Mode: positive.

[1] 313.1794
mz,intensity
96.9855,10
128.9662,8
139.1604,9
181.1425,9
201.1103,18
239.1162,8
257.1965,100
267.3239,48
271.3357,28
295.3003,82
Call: The ion is C20H25O3+. This scan alone may not settle the call. Some main peaks are unassigned, so the spectrum may be mixed. Eluted at 34.5 min.

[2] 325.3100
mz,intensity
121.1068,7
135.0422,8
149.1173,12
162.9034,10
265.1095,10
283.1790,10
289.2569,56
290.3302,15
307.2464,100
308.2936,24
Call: The ion is C21H41O2+. This scan alone may not settle the call. Some main peaks are unassigned, so the spectrum may be mixed. Eluted at 34.5 min.

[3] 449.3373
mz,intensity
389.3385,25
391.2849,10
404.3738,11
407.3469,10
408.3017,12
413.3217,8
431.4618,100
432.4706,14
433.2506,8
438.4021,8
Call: Tentative composition C26H45N2O4+. This scan alone may not settle the call. Some main peaks are unassigned, so the spectrum may be mixed. Eluted at 33.9 min.

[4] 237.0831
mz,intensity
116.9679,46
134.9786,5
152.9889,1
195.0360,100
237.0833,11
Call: Reads as calcium adduct ion (CaC8H21O3S+). Eluted at 35.6 min.

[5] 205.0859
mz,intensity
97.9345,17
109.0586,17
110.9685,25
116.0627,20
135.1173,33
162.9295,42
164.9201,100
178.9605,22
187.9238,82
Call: Reads as inorganic or metal-containing ion. Eluted at 35.3 min.

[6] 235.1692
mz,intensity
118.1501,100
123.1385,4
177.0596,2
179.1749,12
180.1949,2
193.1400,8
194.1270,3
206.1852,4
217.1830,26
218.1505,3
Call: The ion is C15H23O2+. This scan alone may not settle the call. Some main peaks are unassigned, so the spectrum may be mixed. Eluted at 35.6 min.

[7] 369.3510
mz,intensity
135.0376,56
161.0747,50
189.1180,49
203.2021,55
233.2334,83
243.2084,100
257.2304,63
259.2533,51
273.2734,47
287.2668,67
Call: Tentative composition C27H45+. This scan alone may not settle the call. Some main peaks are unassigned, so the spectrum may be mixed. Eluted at 35.3 min.

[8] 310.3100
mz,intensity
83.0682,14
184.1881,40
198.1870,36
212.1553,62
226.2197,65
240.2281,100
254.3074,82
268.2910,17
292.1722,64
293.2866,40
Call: Tentative composition C20H40NO+. Some main peaks are unassigned, so the spectrum may be mixed. Eluted at 33.5 min.

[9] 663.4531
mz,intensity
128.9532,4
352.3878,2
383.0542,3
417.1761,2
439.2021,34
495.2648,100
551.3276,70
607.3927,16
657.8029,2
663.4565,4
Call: Likely Tris(2,4-di-tert-butylphenyl)phosphate, CC(C)(C)c1ccc(OP(=O)(Oc2ccc(C(C)(C)C)cc2C(C)(C)C)Oc2ccc(C(C)(C)C)cc2C(C)(C)C)c(C(C)(C)C)c1 (C42H63O4P, [M+H]+). Eluted at 34.0 min.
Annotated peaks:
663.4565 precursor
607.3927 C38H56O4P+ loss of C4H8
551.3276 C34H48O4P+
495.2648 C30H40O4P+
439.2021 C26H32O4P+
Possible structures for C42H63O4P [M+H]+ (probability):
79% Tris(2,4-di-tert-butylphenyl)phosphate, CC(C)(C)c1ccc(OP(=O)(Oc2ccc(C(C)(C)C)cc2C(C)(C)C)Oc2ccc(C(C)(C)C)cc2C(C)(C)C)c(C(C)(C)C)c1
4% tris(3,5-ditert-butylphenyl) phosphate, CC(C)(C)c1cc(OP(=O)(Oc2cc(C(C)(C)C)cc(C(C)(C)C)c2)Oc2cc(C(C)(C)C)cc(C(C)(C)C)c2)cc(C(C)(C)C)c1
17% other

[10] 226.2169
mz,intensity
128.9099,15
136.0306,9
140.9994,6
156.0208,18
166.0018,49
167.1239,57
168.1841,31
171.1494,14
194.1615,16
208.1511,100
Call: Unknown. Eluted at 34.9 min.

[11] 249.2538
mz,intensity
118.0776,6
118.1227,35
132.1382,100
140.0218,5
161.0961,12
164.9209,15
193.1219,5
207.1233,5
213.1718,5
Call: Fragments with one fitting formula: 132.1382 C7H18NO+, 118.1227 C6H16NO+. Eluted at 34.4 min.

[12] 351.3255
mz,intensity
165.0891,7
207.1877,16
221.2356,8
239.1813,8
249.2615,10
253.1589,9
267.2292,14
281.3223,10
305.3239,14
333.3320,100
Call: The ion is C23H43O2+. This scan alone may not settle the call. Some main peaks are unassigned, so the spectrum may be mixed. Eluted at 34.7 min.

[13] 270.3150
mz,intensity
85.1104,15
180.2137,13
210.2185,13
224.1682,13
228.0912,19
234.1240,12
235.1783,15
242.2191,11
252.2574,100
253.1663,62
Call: Tentative composition C18H40N+. Some main peaks are unassigned, so the spectrum may be mixed. Eluted at 33.7 min.

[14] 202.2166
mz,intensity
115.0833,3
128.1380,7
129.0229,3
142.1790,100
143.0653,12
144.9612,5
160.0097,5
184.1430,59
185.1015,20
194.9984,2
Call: Tentative composition C12H28NO+. Some main peaks are unassigned, so the spectrum may be mixed. Eluted at 35.4 min.

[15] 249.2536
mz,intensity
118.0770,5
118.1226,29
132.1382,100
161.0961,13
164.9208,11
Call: Fragments with one fitting formula: 132.1382 C7H18NO+, 118.1226 C6H16NO+. Eluted at 35.4 min.

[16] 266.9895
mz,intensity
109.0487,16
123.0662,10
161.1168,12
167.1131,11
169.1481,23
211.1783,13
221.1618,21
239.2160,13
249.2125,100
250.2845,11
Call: Reads as inorganic or metal-containing ion. This scan alone may not settle the call. Eluted at 34.3 min.

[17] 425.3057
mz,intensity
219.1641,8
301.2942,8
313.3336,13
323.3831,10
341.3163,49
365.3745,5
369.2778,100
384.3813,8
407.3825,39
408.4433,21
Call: Tentative composition C28H41O3+. This scan alone may not settle the call. Eluted at 34.0 min.

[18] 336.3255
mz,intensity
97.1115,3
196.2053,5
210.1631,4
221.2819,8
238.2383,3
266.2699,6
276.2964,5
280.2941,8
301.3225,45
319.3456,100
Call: The ion is C22H42NO+. This scan alone may not settle the call. Some main peaks are unassigned, so the spectrum may be mixed. Eluted at 34.3 min.

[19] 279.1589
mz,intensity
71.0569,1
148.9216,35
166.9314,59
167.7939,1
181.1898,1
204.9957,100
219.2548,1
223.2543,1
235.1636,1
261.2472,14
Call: The ion is C16H23O4+. This scan alone may not settle the call. Some main peaks are unassigned, so the spectrum may be mixed. Eluted at 33.6 min.

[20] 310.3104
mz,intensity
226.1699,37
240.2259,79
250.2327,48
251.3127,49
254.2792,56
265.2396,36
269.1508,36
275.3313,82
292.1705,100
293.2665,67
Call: Tentative composition C20H40NO+. This scan alone may not settle the call. Some main peaks are unassigned, so the spectrum may be mixed. Eluted at 34.6 min.

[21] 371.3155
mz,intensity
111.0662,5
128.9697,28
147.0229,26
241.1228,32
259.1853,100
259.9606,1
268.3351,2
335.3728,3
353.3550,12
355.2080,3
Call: The ion is C22H43O4+. This scan alone may not settle the call. Some main peaks are unassigned, so the spectrum may be mixed. Eluted at 34.1 min.

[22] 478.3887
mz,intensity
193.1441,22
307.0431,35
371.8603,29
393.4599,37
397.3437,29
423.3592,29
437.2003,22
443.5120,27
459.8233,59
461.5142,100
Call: Tentative composition C29H52NO4+. Some main peaks are unassigned, so the spectrum may be mixed. Eluted at 34.1 min.

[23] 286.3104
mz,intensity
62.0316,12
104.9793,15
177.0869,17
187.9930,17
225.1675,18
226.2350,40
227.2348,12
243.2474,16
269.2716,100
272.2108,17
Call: Tentative composition C18H40NO+. Some main peaks are unassigned, so the spectrum may be mixed. Eluted at 35.3 min.

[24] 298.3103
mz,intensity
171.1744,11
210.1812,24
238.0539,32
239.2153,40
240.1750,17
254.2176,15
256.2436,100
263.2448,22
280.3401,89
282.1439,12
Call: The ion is C19H40NO+. Eluted at 35.4 min.

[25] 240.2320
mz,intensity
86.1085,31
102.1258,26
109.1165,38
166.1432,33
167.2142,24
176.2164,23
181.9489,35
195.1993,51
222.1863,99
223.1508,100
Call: Tentative composition C15H30NO+. Some main peaks are unassigned, so the spectrum may be mixed. Eluted at 34.9 min.

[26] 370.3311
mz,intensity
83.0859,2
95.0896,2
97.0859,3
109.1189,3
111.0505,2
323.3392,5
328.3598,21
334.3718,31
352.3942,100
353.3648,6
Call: The ion is C22H44NO3+. This scan alone may not settle the call. Some main peaks are unassigned, so the spectrum may be mixed. Eluted at 34.2 min.

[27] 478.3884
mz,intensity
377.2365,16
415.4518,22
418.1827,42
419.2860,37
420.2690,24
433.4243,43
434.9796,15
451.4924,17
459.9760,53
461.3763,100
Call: Tentative composition C29H52NO4+. Some main peaks are unassigned, so the spectrum may be mixed. Eluted at 35.1 min.

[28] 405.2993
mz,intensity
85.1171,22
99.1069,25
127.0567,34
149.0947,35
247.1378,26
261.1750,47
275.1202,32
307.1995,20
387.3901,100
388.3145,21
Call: Tentative composition C25H41O4+. This scan alone may not settle the call. Some main peaks are unassigned, so the spectrum may be mixed. Eluted at 35.0 min.

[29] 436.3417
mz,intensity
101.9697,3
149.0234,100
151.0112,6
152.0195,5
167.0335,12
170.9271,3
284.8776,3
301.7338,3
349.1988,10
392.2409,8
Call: Tentative composition C26H46NO4+. This scan alone may not settle the call. Eluted at 33.6 min.
Annotated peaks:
167.0335 C8H7O4+
149.0234 C8H5O3+

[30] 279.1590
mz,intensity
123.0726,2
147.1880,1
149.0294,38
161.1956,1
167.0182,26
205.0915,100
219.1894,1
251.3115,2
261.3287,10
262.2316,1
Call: The ion is C16H23O4+. This scan alone may not settle the call. Some main peaks are unassigned, so the spectrum may be mixed. Eluted at 34.7 min.

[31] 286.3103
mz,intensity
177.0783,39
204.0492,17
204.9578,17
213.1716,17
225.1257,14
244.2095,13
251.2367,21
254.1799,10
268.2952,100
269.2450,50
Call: Tentative composition C18H40NO+. Some main peaks are unassigned, so the spectrum may be mixed. Eluted at 34.2 min.

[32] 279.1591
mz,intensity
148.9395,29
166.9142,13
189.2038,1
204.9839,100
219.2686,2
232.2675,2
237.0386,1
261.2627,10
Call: The ion is C16H23O4+. This scan alone may not settle the call. Some main peaks are unassigned, so the spectrum may be mixed. Eluted at 35.7 min.

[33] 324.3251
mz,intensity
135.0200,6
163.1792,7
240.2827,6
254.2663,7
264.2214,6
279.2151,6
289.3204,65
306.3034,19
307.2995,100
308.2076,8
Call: Tentative composition C21H42NO+. Eluted at 34.8 min.
Annotated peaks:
307.2995 C21H39O+ loss of NH3

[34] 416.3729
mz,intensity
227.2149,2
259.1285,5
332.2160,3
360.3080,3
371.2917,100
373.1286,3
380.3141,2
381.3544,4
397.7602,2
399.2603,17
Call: Tentative composition C24H50NO4+. This scan alone may not settle the call. Some main peaks are unassigned, so the spectrum may be mixed. Eluted at 34.2 min.

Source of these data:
Sample origin: Homo sapiens
MS platform: LTQ Orbitrap Velos
Material: primary lung fibroblasts
Time: 24 h
Treatment: mock infection (no virus)
Method: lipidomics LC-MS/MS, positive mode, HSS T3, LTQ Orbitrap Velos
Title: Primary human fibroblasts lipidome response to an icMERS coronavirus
